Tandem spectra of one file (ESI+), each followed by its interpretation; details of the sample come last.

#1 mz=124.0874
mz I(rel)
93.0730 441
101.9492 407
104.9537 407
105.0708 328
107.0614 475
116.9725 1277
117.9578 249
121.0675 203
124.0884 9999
Composition C6H10N3+; not identified further. This scan alone may not settle the call. tR 8.3 min.

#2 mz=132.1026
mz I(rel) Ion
75.0304 564
78.9999 359
86.0965 9999 C5H12N+ (loss of CH2O2)
87.0999 923
88.0031 487
89.0003 372
97.0101 1141
98.0082 871
99.0096 602
100.0141 948
106.0144 1115
107.0131 666
109.0193 577
110.0150 513
111.0199 1141
112.0202 423
113.0182 577
115.9634 1153
116.9709 474
126.9570 577
128.9659 1243
132.1043 1961
Tentatively Leucine, CC(C)CC(N)C(=O)O or a related isomer (C6H13NO2, [M+H]+). This scan alone may not settle the call. Confidence 0.55. tR 8.3 min.
Ranked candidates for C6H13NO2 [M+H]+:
- Leucine, CC(C)CC(N)C(=O)O: 0.55
- Isoleucine, CCC(C)C(N)C(=O)O: 0.10
- other: 0.35

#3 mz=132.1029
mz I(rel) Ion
78.9988 505
84.9954 463
86.0965 9999 C5H12N+ (loss of CH2O2)
87.0982 954
88.0048 3816
89.0070 785
97.0078 2286
100.0146 659
110.0183 799
111.0194 589
114.0531 435
115.9661 2146
116.9713 631
119.9649 309
120.0210 645
121.9678 1150
124.9624 743
128.9572 365
130.1633 673
132.1034 3884 precursor
Tentatively Leucine, CC(C)CC(N)C(=O)O or a related isomer (C6H13NO2, [M+H]+). Class: Carboxylic acids and derivatives. Confidence 0.56. tR 8.3 min.
Ranked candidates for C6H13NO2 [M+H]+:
- Leucine, CC(C)CC(N)C(=O)O: 0.56
- Isoleucine, CCC(C)C(N)C(=O)O: 0.12
- other: 0.32

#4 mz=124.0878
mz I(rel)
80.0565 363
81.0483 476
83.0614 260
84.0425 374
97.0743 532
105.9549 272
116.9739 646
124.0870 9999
Composition C6H10N3+; not identified further. This scan alone may not settle the call. tR 8.3 min.

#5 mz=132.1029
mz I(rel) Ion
79.0015 403
80.0245 415
86.0960 9999 C5H12N+ (loss of CH2O2)
88.0043 1078
89.0037 806
92.9467 391
97.0109 1090
98.0075 592
98.9644 474
100.0145 723
101.0079 415
106.0144 1042
107.0125 592
109.0170 403
110.0167 438
110.1402 462
111.0223 450
116.9721 782
117.9652 474
125.9557 462
128.9480 415
132.1039 2062
Tentatively Leucine, CC(C)CC(N)C(=O)O or a related isomer (C6H13NO2, [M+H]+). Class: Carboxylic acids and derivatives. This scan alone may not settle the call. Confidence 0.55. tR 8.3 min.
Ranked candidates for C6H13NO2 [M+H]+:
- Leucine, CC(C)CC(N)C(=O)O: 0.55
- Isoleucine, CCC(C)C(N)C(=O)O: 0.10
- other: 0.35

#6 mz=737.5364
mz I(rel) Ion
95.0878 878
97.0661 581 C6H9O+
97.1013 810 C7H13+
113.0595 460 C6H9O2+
137.1261 689
166.1074 662
171.9833 460
190.9086 757
231.1623 689
238.1150 716
254.8625 689
289.2068 473
299.0644 1094
299.2620 716
437.4553 608
486.8638 486
530.4694 486
565.5181 9999 C36H69O4+ (loss of C3H9O6P)
566.5178 2717
567.5594 527
657.0032 554
658.9743 486
Ion C39H78O10P+, likely [M+H]+ of C39H77O10P; structure open. Confidence 0.83. tR 8.4 min.

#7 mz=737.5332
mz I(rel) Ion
81.0710 668 C6H9+
95.0838 586
116.9699 505
123.0815 655 C8H11O+
123.1193 764
137.1059 559
175.1339 491 C9H19O3+
212.0773 1009
213.9408 532
281.0526 941
283.0316 818
290.1001 491
299.0602 600
341.3072 518 C21H41O3+
437.1761 505
499.2662 532 C22H44O10P+
565.5206 9999 C36H69O4+ (loss of C3H9O6P)
566.5215 6191
567.5217 1023
573.3580 505
666.0364 491
719.4551 532
Ion C39H78O10P+, likely [M+H]+ of C39H77O10P; structure open. Class: Glycerophospholipids. Confidence 0.88. tR 8.4 min.

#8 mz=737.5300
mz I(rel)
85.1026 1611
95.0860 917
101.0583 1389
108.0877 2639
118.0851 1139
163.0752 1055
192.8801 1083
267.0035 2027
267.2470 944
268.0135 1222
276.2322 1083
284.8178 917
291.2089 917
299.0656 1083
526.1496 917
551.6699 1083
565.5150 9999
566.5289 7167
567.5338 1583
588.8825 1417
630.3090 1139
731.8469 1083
Best ion formula, uncertain: C39H78O10P+. tR 8.4 min.

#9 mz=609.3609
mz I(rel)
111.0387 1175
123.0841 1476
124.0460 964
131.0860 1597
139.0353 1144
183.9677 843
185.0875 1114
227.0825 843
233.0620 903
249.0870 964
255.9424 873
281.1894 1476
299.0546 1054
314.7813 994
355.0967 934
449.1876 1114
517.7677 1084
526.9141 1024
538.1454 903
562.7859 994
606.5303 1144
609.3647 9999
Formula: undetermined. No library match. tR 8.4 min.

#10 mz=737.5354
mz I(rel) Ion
85.1021 1296 C6H13+
117.0900 2018 C6H13O2+
125.0367 1182 C3H10O3P+
127.0750 1412 C7H11O2+
137.0122 1296
145.9038 980
148.9887 1095
217.0171 1268
226.0547 980
299.2625 1671
303.9193 951
324.7662 1124
341.3129 1066
378.7039 951
430.7337 980
432.7491 1095
565.5135 9999
566.4596 1037
566.5244 4782
647.4250 1009
658.5050 1037
734.6655 951
Best ion formula, uncertain: C39H78O10P+. tR 8.4 min.

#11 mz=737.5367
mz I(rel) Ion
87.9791 634
95.0863 1122 C7H11+
113.0586 553
117.0521 683
163.0298 488
190.9040 781
197.0818 764 C10H13O4+
217.1443 569 C11H21O4+
299.0705 911
299.2648 634
355.0730 504
449.9502 585
466.9654 666
478.6968 520
565.3768 911
565.5190 9999 C36H69O4+ (loss of C3H9O6P)
566.5215 4211
567.5314 1479
572.2587 488
614.9365 569
655.9767 536
663.5558 536
Ion C39H78O10P+, likely [M+H]+ of C39H77O10P; structure open. Confidence 0.75. tR 8.5 min.

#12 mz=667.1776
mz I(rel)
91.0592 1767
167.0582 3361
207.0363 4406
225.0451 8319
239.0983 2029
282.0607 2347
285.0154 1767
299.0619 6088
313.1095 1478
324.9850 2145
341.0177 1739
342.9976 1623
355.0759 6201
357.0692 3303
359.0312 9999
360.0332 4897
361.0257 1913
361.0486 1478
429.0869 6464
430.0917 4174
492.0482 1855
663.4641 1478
Reads as siloxane background ion. This scan alone may not settle the call. Confidence 0.93. tR 8.5 min.

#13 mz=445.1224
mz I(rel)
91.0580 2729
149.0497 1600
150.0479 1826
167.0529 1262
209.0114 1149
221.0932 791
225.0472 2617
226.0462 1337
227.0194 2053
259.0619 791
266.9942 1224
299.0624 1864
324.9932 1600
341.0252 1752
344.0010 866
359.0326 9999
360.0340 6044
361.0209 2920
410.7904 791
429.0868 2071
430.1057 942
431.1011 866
Precursor loses C6H10O4 to 299.0624. Formula: undetermined. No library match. tR 8.5 min.

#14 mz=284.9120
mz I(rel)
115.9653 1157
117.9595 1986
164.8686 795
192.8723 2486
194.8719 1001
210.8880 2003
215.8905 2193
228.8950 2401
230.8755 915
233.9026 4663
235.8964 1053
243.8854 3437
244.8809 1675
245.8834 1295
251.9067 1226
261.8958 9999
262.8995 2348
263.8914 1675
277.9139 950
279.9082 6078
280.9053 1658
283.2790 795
Reads as inorganic or metal-containing ion. This scan alone may not settle the call. Confidence 0.78. tR 8.6 min.

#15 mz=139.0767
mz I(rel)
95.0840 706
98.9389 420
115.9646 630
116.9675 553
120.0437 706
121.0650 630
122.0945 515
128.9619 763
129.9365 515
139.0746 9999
Best ion formula, uncertain: C8H11O2+. This scan alone may not settle the call. tR 8.6 min.

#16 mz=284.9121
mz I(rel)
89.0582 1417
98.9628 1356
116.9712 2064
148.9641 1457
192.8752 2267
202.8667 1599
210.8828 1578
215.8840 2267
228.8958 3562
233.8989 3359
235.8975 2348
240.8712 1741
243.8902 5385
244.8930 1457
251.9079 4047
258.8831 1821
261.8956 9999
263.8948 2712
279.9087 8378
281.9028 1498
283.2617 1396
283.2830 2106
Reads as inorganic or metal-containing ion. This scan alone may not settle the call. Confidence 0.75. tR 8.6 min.

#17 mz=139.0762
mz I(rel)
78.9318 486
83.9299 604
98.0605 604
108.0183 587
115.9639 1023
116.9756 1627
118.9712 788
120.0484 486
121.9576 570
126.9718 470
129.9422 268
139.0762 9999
Best ion formula, uncertain: C8H11O2+. This scan alone may not settle the call. tR 8.6 min.

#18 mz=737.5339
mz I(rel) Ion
85.1014 488 C6H13+
87.0431 803 C4H7O2+
125.0602 504 C7H9O2+
137.1064 756
187.0185 488
239.0939 551
251.0824 551 C13H16O3P+
297.0867 756
300.2734 677
336.9411 551
343.9881 536
359.0240 504
403.1492 614
467.2465 551
551.4907 1008
565.5198 9999 C36H69O4+ (loss of C3H9O6P)
566.5264 2566
567.5237 882
630.5762 520
734.2522 551
734.7548 662
735.4928 693
Ion C39H78O10P+, likely [M+H]+ of C39H77O10P; structure open. Class: Glycerophospholipids. Confidence 0.83. tR 8.6 min.

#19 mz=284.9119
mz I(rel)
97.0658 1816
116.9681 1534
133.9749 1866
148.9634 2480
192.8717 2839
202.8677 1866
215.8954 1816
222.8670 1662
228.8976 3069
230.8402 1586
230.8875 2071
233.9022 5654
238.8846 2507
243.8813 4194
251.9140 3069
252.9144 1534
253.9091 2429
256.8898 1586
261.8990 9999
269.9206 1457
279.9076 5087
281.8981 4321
Reads as inorganic or metal-containing ion. This scan alone may not settle the call. Confidence 0.71. tR 8.6 min.

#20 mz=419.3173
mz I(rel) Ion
85.1020 8427 C6H13+
86.1072 710
101.0603 909 C5H9O2+
108.0448 1708
121.0322 754
122.0361 1219 C7H6O2+•
123.0406 710
127.1497 3613
144.0778 909
149.0244 9999 C8H5O3+
167.0336 1974 C8H7O4+
180.9870 710
190.9054 909
190.9416 842
194.9611 842
199.0326 975
226.0650 865
233.2334 865
238.0280 776
245.0622 732
309.1638 798
394.8257 776
Ion C26H43O4+, likely [M+H]+ of C26H42O4; structure open. Confidence 0.81. tR 8.6 min.
Ranked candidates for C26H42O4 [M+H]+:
- Diisononyl phthalate, CC(C)CCCCCCOC(=O)c1ccccc1C(=O)OCCCCCCC(C)C: 0.10
- Octyl decyl phthalate, CCCCCCCCCCOC(=O)c1ccccc1C(=O)OCCCCCCCC: 0.06
- bis(4,5-dimethylheptyl) benzene-1,2-dicarboxylate, CCC(C)C(C)CCCOC(=O)c1ccccc1C(=O)OCCCC(C)C(C)CC: 0.03
- bis(2-ethylheptyl) benzene-1,2-dicarboxylate, CCCCCC(CC)COC(=O)c1ccccc1C(=O)OCC(CC)CCCCC: 0.03
- other: 0.78

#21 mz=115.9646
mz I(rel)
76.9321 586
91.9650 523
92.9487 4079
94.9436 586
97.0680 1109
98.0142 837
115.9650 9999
Reads as inorganic or metal-containing ion. Confidence 0.80. tR 8.6 min.

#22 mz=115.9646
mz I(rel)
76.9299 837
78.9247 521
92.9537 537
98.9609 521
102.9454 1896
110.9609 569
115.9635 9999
Reads as inorganic or metal-containing ion. This scan alone may not settle the call. Confidence 0.69. tR 8.7 min.

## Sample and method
Acquired on: maXis
Run type: blank
Project: CMI - UVA Fecal Metabolomics 10.11.2018
